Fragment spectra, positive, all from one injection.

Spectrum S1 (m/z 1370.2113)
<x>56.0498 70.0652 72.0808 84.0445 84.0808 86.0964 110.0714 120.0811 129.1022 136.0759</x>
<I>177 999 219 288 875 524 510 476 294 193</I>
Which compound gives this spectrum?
Fragments with one fitting formula: 136.0759 C8H10NO+, 129.1022 C6H13N2O+, 120.0811 C8H10N+, 110.0714 C5H8N3+, 86.0964 C5H12N+, 84.0808 C5H10N+, 84.0445 C4H6NO+, 72.0808 C4H10N+, 70.0652 C4H8N+, 56.0498 C3H6N+. Commonly read as 136.0759 (tyrosine immonium), 120.0811 (phenylalanine immonium), 110.0714 (histidine immonium), though other structures fit. Formula: undetermined. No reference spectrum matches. It comes off at 5.0 min.

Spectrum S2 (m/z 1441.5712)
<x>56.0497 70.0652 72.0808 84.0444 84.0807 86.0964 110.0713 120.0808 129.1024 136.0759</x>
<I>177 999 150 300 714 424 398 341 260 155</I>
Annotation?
Fragments with one fitting formula: 136.0759 C8H10NO+, 129.1024 C6H13N2O+, 120.0808 C8H10N+, 110.0713 C5H8N3+, 86.0964 C5H12N+, 84.0807 C5H10N+, 84.0444 C4H6NO+, 72.0808 C4H10N+, 70.0652 C4H8N+, 56.0497 C3H6N+. Commonly read as 136.0759 (tyrosine immonium), 120.0808 (phenylalanine immonium), 110.0713 (histidine immonium), though other structures fit. Formula: undetermined. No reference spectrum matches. It comes off at 4.9 min.

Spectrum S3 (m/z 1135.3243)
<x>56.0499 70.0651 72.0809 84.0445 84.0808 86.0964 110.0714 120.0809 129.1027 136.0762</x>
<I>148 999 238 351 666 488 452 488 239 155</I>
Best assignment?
Fragments with one fitting formula: 136.0762 C8H10NO+, 129.1027 C6H13N2O+, 120.0809 C8H10N+, 110.0714 C5H8N3+, 86.0964 C5H12N+, 84.0808 C5H10N+, 84.0445 C4H6NO+, 72.0809 C4H10N+, 70.0651 C4H8N+, 56.0499 C3H6N+. Commonly read as 136.0762 (tyrosine immonium), 120.0809 (phenylalanine immonium), 110.0714 (histidine immonium), though other structures fit. Formula: undetermined. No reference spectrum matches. It comes off at 4.8 min.

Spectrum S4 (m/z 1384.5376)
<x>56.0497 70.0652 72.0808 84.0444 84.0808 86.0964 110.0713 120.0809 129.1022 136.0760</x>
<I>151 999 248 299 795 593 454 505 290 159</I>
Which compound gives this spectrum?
Fragments with one fitting formula: 136.0760 C8H10NO+, 129.1022 C6H13N2O+, 120.0809 C8H10N+, 110.0713 C5H8N3+, 86.0964 C5H12N+, 84.0808 C5H10N+, 84.0444 C4H6NO+, 72.0808 C4H10N+, 70.0652 C4H8N+, 56.0497 C3H6N+. Commonly read as 136.0760 (tyrosine immonium), 120.0809 (phenylalanine immonium), 110.0713 (histidine immonium), though other structures fit. Formula: undetermined. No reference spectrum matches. It comes off at 5.0 min.

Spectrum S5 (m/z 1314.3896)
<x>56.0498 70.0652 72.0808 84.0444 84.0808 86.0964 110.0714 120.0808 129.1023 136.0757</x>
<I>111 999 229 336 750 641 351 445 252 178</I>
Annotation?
Fragments with one fitting formula: 136.0757 C8H10NO+, 129.1023 C6H13N2O+, 120.0808 C8H10N+, 110.0714 C5H8N3+, 86.0964 C5H12N+, 84.0808 C5H10N+, 84.0444 C4H6NO+, 72.0808 C4H10N+, 70.0652 C4H8N+, 56.0498 C3H6N+. Commonly read as 136.0757 (tyrosine immonium), 120.0808 (phenylalanine immonium), 110.0714 (histidine immonium), though other structures fit. Formula: undetermined. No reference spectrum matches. It comes off at 5.1 min.

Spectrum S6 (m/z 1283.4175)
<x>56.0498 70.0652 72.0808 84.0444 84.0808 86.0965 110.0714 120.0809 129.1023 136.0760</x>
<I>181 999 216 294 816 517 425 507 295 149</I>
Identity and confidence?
Fragments with one fitting formula: 136.0760 C8H10NO+, 129.1023 C6H13N2O+, 120.0809 C8H10N+, 110.0714 C5H8N3+, 86.0965 C5H12N+, 84.0808 C5H10N+, 84.0444 C4H6NO+, 72.0808 C4H10N+, 70.0652 C4H8N+, 56.0498 C3H6N+. Commonly read as 120.0809 (phenylalanine immonium), 110.0714 (histidine immonium), 86.0965 (leucine or isoleucine immonium), though other structures fit. Formula: undetermined. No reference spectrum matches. It comes off at 5.0 min.

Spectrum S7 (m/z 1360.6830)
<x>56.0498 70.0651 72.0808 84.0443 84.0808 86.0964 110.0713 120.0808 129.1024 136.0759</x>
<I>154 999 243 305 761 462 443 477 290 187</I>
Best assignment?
Fragments with one fitting formula: 136.0759 C8H10NO+, 129.1024 C6H13N2O+, 120.0808 C8H10N+, 110.0713 C5H8N3+, 86.0964 C5H12N+, 84.0808 C5H10N+, 84.0443 C4H6NO+, 72.0808 C4H10N+, 70.0651 C4H8N+, 56.0498 C3H6N+. Commonly read as 136.0759 (tyrosine immonium), 120.0808 (phenylalanine immonium), 110.0713 (histidine immonium), though other structures fit. Formula: undetermined. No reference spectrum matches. It comes off at 4.9 min.

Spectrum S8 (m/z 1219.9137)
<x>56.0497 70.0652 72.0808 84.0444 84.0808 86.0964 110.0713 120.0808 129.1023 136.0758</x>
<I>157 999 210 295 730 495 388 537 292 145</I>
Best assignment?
Fragments with one fitting formula: 136.0758 C8H10NO+, 129.1023 C6H13N2O+, 120.0808 C8H10N+, 110.0713 C5H8N3+, 86.0964 C5H12N+, 84.0808 C5H10N+, 84.0444 C4H6NO+, 72.0808 C4H10N+, 70.0652 C4H8N+, 56.0497 C3H6N+. Commonly read as 120.0808 (phenylalanine immonium), 110.0713 (histidine immonium), 86.0964 (leucine or isoleucine immonium), though other structures fit. Formula: undetermined. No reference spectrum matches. It comes off at 4.8 min.

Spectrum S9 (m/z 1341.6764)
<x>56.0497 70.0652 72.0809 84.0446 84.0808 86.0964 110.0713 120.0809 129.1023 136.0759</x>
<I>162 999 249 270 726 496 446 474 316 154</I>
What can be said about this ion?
Fragments with one fitting formula: 136.0759 C8H10NO+, 129.1023 C6H13N2O+, 120.0809 C8H10N+, 110.0713 C5H8N3+, 86.0964 C5H12N+, 84.0808 C5H10N+, 84.0446 C4H6NO+, 72.0809 C4H10N+, 70.0652 C4H8N+, 56.0497 C3H6N+. Commonly read as 136.0759 (tyrosine immonium), 120.0809 (phenylalanine immonium), 110.0713 (histidine immonium), though other structures fit. Formula: undetermined. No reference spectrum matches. It comes off at 5.1 min.

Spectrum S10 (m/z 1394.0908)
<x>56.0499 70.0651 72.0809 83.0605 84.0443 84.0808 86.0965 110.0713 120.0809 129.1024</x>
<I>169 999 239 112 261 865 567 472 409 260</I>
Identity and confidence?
Fragments with one fitting formula: 129.1024 C6H13N2O+, 120.0809 C8H10N+, 110.0713 C5H8N3+, 86.0965 C5H12N+, 84.0808 C5H10N+, 84.0443 C4H6NO+, 83.0605 C4H7N2+, 72.0809 C4H10N+, 70.0651 C4H8N+, 56.0499 C3H6N+. Commonly read as 120.0809 (phenylalanine immonium), 110.0713 (histidine immonium), 86.0965 (leucine or isoleucine immonium), though other structures fit. Formula: undetermined. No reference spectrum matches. It comes off at 5.1 min.

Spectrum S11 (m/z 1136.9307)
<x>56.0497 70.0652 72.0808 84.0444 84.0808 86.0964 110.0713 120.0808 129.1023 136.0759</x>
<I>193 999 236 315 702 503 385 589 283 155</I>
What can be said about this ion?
Fragments with one fitting formula: 136.0759 C8H10NO+, 129.1023 C6H13N2O+, 120.0808 C8H10N+, 110.0713 C5H8N3+, 86.0964 C5H12N+, 84.0808 C5H10N+, 84.0444 C4H6NO+, 72.0808 C4H10N+, 70.0652 C4H8N+, 56.0497 C3H6N+. Commonly read as 136.0759 (tyrosine immonium), 120.0808 (phenylalanine immonium), 110.0713 (histidine immonium), though other structures fit. Formula: undetermined. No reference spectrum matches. It comes off at 4.7 min.

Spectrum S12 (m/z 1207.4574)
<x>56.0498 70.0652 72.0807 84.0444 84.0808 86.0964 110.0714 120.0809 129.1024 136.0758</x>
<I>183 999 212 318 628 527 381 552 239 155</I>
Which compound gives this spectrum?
Fragments with one fitting formula: 136.0758 C8H10NO+, 129.1024 C6H13N2O+, 120.0809 C8H10N+, 110.0714 C5H8N3+, 86.0964 C5H12N+, 84.0808 C5H10N+, 84.0444 C4H6NO+, 72.0807 C4H10N+, 70.0652 C4H8N+, 56.0498 C3H6N+. Commonly read as 136.0758 (tyrosine immonium), 120.0809 (phenylalanine immonium), 110.0714 (histidine immonium), though other structures fit. Formula: undetermined. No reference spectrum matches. It comes off at 4.9 min.

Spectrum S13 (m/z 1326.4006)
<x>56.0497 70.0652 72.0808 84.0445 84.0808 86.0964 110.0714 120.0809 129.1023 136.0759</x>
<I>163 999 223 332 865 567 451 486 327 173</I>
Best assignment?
Fragments with one fitting formula: 136.0759 C8H10NO+, 129.1023 C6H13N2O+, 120.0809 C8H10N+, 110.0714 C5H8N3+, 86.0964 C5H12N+, 84.0808 C5H10N+, 84.0445 C4H6NO+, 72.0808 C4H10N+, 70.0652 C4H8N+, 56.0497 C3H6N+. Commonly read as 136.0759 (tyrosine immonium), 120.0809 (phenylalanine immonium), 110.0714 (histidine immonium), though other structures fit. Formula: undetermined. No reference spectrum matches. It comes off at 5.0 min.

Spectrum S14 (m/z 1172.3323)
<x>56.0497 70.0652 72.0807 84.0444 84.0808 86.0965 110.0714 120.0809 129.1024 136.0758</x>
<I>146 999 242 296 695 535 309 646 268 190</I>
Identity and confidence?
Fragments with one fitting formula: 136.0758 C8H10NO+, 129.1024 C6H13N2O+, 120.0809 C8H10N+, 110.0714 C5H8N3+, 86.0965 C5H12N+, 84.0808 C5H10N+, 84.0444 C4H6NO+, 72.0807 C4H10N+, 70.0652 C4H8N+, 56.0497 C3H6N+. Commonly read as 136.0758 (tyrosine immonium), 120.0809 (phenylalanine immonium), 110.0714 (histidine immonium), though other structures fit. Formula: undetermined. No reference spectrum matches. It comes off at 4.9 min.

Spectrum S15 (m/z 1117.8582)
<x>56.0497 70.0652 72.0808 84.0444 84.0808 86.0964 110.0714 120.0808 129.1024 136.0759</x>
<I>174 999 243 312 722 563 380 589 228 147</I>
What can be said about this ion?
Fragments with one fitting formula: 136.0759 C8H10NO+, 129.1024 C6H13N2O+, 120.0808 C8H10N+, 110.0714 C5H8N3+, 86.0964 C5H12N+, 84.0808 C5H10N+, 84.0444 C4H6NO+, 72.0808 C4H10N+, 70.0652 C4H8N+, 56.0497 C3H6N+. Commonly read as 120.0808 (phenylalanine immonium), 110.0714 (histidine immonium), 86.0964 (leucine or isoleucine immonium), though other structures fit. Formula: undetermined. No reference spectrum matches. It comes off at 4.7 min.

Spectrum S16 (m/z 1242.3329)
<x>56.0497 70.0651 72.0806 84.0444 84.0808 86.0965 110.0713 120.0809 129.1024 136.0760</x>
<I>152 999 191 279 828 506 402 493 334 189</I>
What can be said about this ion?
Fragments with one fitting formula: 136.0760 C8H10NO+, 129.1024 C6H13N2O+, 120.0809 C8H10N+, 110.0713 C5H8N3+, 86.0965 C5H12N+, 84.0808 C5H10N+, 84.0444 C4H6NO+, 72.0806 C4H10N+, 70.0651 C4H8N+, 56.0497 C3H6N+. Commonly read as 136.0760 (tyrosine immonium), 120.0809 (phenylalanine immonium), 110.0713 (histidine immonium), though other structures fit. Formula: undetermined. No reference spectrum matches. It comes off at 4.8 min.

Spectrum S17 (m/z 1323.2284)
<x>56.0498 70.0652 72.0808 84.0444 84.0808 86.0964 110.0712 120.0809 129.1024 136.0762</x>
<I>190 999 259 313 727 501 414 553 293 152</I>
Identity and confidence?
Fragments with one fitting formula: 136.0762 C8H10NO+, 129.1024 C6H13N2O+, 120.0809 C8H10N+, 110.0712 C5H8N3+, 86.0964 C5H12N+, 84.0808 C5H10N+, 84.0444 C4H6NO+, 72.0808 C4H10N+, 70.0652 C4H8N+, 56.0498 C3H6N+. Commonly read as 136.0762 (tyrosine immonium), 120.0809 (phenylalanine immonium), 110.0712 (histidine immonium), though other structures fit. Formula: undetermined. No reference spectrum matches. It comes off at 5.1 min.

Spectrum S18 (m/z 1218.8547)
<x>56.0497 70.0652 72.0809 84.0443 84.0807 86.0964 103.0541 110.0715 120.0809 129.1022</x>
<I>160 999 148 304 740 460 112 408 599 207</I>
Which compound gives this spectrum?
Fragments with one fitting formula: 129.1022 C6H13N2O+, 120.0809 C8H10N+, 110.0715 C5H8N3+, 103.0541 C8H7+, 86.0964 C5H12N+, 84.0807 C5H10N+, 84.0443 C4H6NO+, 72.0809 C4H10N+, 70.0652 C4H8N+, 56.0497 C3H6N+. Commonly read as 120.0809 (phenylalanine immonium), 110.0715 (histidine immonium), 86.0964 (leucine or isoleucine immonium), though other structures fit. Formula: undetermined. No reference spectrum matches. It comes off at 5.0 min.

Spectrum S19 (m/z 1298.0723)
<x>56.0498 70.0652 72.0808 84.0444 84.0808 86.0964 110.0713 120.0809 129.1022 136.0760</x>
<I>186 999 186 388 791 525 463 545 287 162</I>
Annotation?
Fragments with one fitting formula: 136.0760 C8H10NO+, 129.1022 C6H13N2O+, 120.0809 C8H10N+, 110.0713 C5H8N3+, 86.0964 C5H12N+, 84.0808 C5H10N+, 84.0444 C4H6NO+, 72.0808 C4H10N+, 70.0652 C4H8N+, 56.0498 C3H6N+. Commonly read as 136.0760 (tyrosine immonium), 120.0809 (phenylalanine immonium), 110.0713 (histidine immonium), though other structures fit. Formula: undetermined. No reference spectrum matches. It comes off at 5.0 min.

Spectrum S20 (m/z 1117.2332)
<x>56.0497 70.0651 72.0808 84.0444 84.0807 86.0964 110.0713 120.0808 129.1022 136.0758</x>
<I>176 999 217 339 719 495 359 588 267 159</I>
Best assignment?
Fragments with one fitting formula: 136.0758 C8H10NO+, 129.1022 C6H13N2O+, 120.0808 C8H10N+, 110.0713 C5H8N3+, 86.0964 C5H12N+, 84.0807 C5H10N+, 84.0444 C4H6NO+, 72.0808 C4H10N+, 70.0651 C4H8N+, 56.0497 C3H6N+. Commonly read as 136.0758 (tyrosine immonium), 120.0808 (phenylalanine immonium), 110.0713 (histidine immonium), though other structures fit. Formula: undetermined. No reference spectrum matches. It comes off at 4.7 min.

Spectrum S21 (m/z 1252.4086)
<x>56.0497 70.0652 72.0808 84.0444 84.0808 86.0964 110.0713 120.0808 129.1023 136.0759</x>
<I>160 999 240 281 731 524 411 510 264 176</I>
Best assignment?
Fragments with one fitting formula: 136.0759 C8H10NO+, 129.1023 C6H13N2O+, 120.0808 C8H10N+, 110.0713 C5H8N3+, 86.0964 C5H12N+, 84.0808 C5H10N+, 84.0444 C4H6NO+, 72.0808 C4H10N+, 70.0652 C4H8N+, 56.0497 C3H6N+. Commonly read as 136.0759 (tyrosine immonium), 120.0808 (phenylalanine immonium), 110.0713 (histidine immonium), though other structures fit. Formula: undetermined. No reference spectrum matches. It comes off at 5.0 min.

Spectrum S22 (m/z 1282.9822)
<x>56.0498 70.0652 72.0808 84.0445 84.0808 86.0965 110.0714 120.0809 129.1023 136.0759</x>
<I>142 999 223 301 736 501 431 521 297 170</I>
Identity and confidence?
Fragments with one fitting formula: 136.0759 C8H10NO+, 129.1023 C6H13N2O+, 120.0809 C8H10N+, 110.0714 C5H8N3+, 86.0965 C5H12N+, 84.0808 C5H10N+, 84.0445 C4H6NO+, 72.0808 C4H10N+, 70.0652 C4H8N+, 56.0498 C3H6N+. Commonly read as 136.0759 (tyrosine immonium), 120.0809 (phenylalanine immonium), 110.0714 (histidine immonium), though other structures fit. Formula: undetermined. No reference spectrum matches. It comes off at 5.0 min.

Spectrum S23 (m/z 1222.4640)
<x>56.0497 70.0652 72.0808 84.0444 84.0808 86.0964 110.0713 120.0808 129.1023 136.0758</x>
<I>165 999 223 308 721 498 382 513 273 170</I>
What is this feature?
Fragments with one fitting formula: 136.0758 C8H10NO+, 129.1023 C6H13N2O+, 120.0808 C8H10N+, 110.0713 C5H8N3+, 86.0964 C5H12N+, 84.0808 C5H10N+, 84.0444 C4H6NO+, 72.0808 C4H10N+, 70.0652 C4H8N+, 56.0497 C3H6N+. Commonly read as 136.0758 (tyrosine immonium), 120.0808 (phenylalanine immonium), 110.0713 (histidine immonium), though other structures fit. Formula: undetermined. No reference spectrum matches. It comes off at 4.8 min.

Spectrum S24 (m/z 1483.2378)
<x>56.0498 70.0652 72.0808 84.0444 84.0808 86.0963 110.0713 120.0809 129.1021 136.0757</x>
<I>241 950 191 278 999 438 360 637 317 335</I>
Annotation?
Fragments with one fitting formula: 136.0757 C8H10NO+, 129.1021 C6H13N2O+, 120.0809 C8H10N+, 110.0713 C5H8N3+, 86.0963 C5H12N+, 84.0808 C5H10N+, 84.0444 C4H6NO+, 72.0808 C4H10N+, 70.0652 C4H8N+, 56.0498 C3H6N+. Commonly read as 136.0757 (tyrosine immonium), 120.0809 (phenylalanine immonium), 110.0713 (histidine immonium), though other structures fit. Formula: undetermined. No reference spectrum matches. It comes off at 4.7 min.

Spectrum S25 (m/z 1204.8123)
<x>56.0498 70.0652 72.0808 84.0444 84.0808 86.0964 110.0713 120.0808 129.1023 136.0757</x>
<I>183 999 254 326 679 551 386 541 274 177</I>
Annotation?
Fragments with one fitting formula: 136.0757 C8H10NO+, 129.1023 C6H13N2O+, 120.0808 C8H10N+, 110.0713 C5H8N3+, 86.0964 C5H12N+, 84.0808 C5H10N+, 84.0444 C4H6NO+, 72.0808 C4H10N+, 70.0652 C4H8N+, 56.0498 C3H6N+. Commonly read as 136.0757 (tyrosine immonium), 120.0808 (phenylalanine immonium), 110.0713 (histidine immonium), though other structures fit. Formula: undetermined. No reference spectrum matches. It comes off at 5.0 min.

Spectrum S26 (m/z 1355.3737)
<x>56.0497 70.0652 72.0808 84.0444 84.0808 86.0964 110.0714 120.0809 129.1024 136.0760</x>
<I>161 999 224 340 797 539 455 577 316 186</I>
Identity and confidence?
Fragments with one fitting formula: 136.0760 C8H10NO+, 129.1024 C6H13N2O+, 120.0809 C8H10N+, 110.0714 C5H8N3+, 86.0964 C5H12N+, 84.0808 C5H10N+, 84.0444 C4H6NO+, 72.0808 C4H10N+, 70.0652 C4H8N+, 56.0497 C3H6N+. Commonly read as 136.0760 (tyrosine immonium), 120.0809 (phenylalanine immonium), 110.0714 (histidine immonium), though other structures fit. Formula: undetermined. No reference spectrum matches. It comes off at 5.0 min.

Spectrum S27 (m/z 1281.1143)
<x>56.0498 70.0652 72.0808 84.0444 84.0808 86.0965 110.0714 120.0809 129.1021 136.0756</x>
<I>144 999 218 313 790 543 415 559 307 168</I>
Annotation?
Fragments with one fitting formula: 136.0756 C8H10NO+, 129.1021 C6H13N2O+, 120.0809 C8H10N+, 110.0714 C5H8N3+, 86.0965 C5H12N+, 84.0808 C5H10N+, 84.0444 C4H6NO+, 72.0808 C4H10N+, 70.0652 C4H8N+, 56.0498 C3H6N+. Commonly read as 136.0756 (tyrosine immonium), 120.0809 (phenylalanine immonium), 110.0714 (histidine immonium), though other structures fit. Formula: undetermined. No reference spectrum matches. It comes off at 5.0 min.

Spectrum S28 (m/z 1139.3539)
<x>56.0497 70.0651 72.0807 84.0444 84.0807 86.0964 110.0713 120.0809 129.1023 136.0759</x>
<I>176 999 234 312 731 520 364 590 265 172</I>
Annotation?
Fragments with one fitting formula: 136.0759 C8H10NO+, 129.1023 C6H13N2O+, 120.0809 C8H10N+, 110.0713 C5H8N3+, 86.0964 C5H12N+, 84.0807 C5H10N+, 84.0444 C4H6NO+, 72.0807 C4H10N+, 70.0651 C4H8N+, 56.0497 C3H6N+. Commonly read as 136.0759 (tyrosine immonium), 120.0809 (phenylalanine immonium), 110.0713 (histidine immonium), though other structures fit. Formula: undetermined. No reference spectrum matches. It comes off at 4.8 min.

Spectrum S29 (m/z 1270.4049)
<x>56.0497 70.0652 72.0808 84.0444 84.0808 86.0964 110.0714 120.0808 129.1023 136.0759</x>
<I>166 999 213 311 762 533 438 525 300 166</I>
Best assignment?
Fragments with one fitting formula: 136.0759 C8H10NO+, 129.1023 C6H13N2O+, 120.0808 C8H10N+, 110.0714 C5H8N3+, 86.0964 C5H12N+, 84.0808 C5H10N+, 84.0444 C4H6NO+, 72.0808 C4H10N+, 70.0652 C4H8N+, 56.0497 C3H6N+. Commonly read as 136.0759 (tyrosine immonium), 120.0808 (phenylalanine immonium), 110.0714 (histidine immonium), though other structures fit. Formula: undetermined. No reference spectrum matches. It comes off at 4.9 min.

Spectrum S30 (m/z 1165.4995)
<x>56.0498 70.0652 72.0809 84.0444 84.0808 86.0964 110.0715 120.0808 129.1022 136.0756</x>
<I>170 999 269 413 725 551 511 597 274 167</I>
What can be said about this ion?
Tentative composition C53H73N12O16S+. Confidence 0.54. It comes off at 5.1 min.
Peak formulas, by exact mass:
  56.0498 C3H6N+
  70.0652 C4H8N+
  72.0809 C4H10N+
  84.0444 C4H6NO+
  84.0808 C5H10N+
  86.0964 C5H12N+
  110.0715 C5H8N3+
  120.0808 C8H10N+
  129.1022 C6H13N2O+
  136.0756 C8H10NO+

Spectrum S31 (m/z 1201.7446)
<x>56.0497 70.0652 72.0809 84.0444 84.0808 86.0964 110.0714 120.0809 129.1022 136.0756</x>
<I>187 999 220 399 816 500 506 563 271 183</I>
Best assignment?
Fragments with one fitting formula: 136.0756 C8H10NO+, 129.1022 C6H13N2O+, 120.0809 C8H10N+, 110.0714 C5H8N3+, 86.0964 C5H12N+, 84.0808 C5H10N+, 84.0444 C4H6NO+, 72.0809 C4H10N+, 70.0652 C4H8N+, 56.0497 C3H6N+. Commonly read as 136.0756 (tyrosine immonium), 120.0809 (phenylalanine immonium), 110.0714 (histidine immonium), though other structures fit. Formula: undetermined. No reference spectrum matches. It comes off at 5.0 min.

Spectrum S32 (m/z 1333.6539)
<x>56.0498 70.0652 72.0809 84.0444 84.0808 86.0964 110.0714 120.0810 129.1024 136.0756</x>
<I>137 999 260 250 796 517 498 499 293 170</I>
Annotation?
Fragments with one fitting formula: 136.0756 C8H10NO+, 129.1024 C6H13N2O+, 120.0810 C8H10N+, 110.0714 C5H8N3+, 86.0964 C5H12N+, 84.0808 C5H10N+, 84.0444 C4H6NO+, 72.0809 C4H10N+, 70.0652 C4H8N+, 56.0498 C3H6N+. Commonly read as 136.0756 (tyrosine immonium), 120.0810 (phenylalanine immonium), 110.0714 (histidine immonium), though other structures fit. Formula: undetermined. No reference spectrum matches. It comes off at 5.0 min.

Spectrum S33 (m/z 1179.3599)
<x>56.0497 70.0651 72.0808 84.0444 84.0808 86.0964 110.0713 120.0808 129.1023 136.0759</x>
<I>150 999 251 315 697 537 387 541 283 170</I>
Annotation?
Fragments with one fitting formula: 136.0759 C8H10NO+, 129.1023 C6H13N2O+, 120.0808 C8H10N+, 110.0713 C5H8N3+, 86.0964 C5H12N+, 84.0808 C5H10N+, 84.0444 C4H6NO+, 72.0808 C4H10N+, 70.0651 C4H8N+, 56.0497 C3H6N+. Commonly read as 136.0759 (tyrosine immonium), 120.0808 (phenylalanine immonium), 110.0713 (histidine immonium), though other structures fit. Formula: undetermined. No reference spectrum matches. It comes off at 4.8 min.

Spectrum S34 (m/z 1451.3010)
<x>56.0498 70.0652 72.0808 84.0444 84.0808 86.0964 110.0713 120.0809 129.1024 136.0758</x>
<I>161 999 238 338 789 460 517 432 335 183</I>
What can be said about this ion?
Fragments with one fitting formula: 136.0758 C8H10NO+, 129.1024 C6H13N2O+, 120.0809 C8H10N+, 110.0713 C5H8N3+, 86.0964 C5H12N+, 84.0808 C5H10N+, 84.0444 C4H6NO+, 72.0808 C4H10N+, 70.0652 C4H8N+, 56.0498 C3H6N+. Commonly read as 136.0758 (tyrosine immonium), 120.0809 (phenylalanine immonium), 110.0713 (histidine immonium), though other structures fit. Formula: undetermined. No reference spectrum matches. It comes off at 5.0 min.

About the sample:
Source: Mus musculus
Mass spectrometer: Q Exactive
Preparation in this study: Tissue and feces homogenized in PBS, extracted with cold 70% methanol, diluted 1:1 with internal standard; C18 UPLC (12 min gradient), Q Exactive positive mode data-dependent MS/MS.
Material: blood serum
Extract: 70% methanol
Dataset: BAAT knockout mouse metabolome
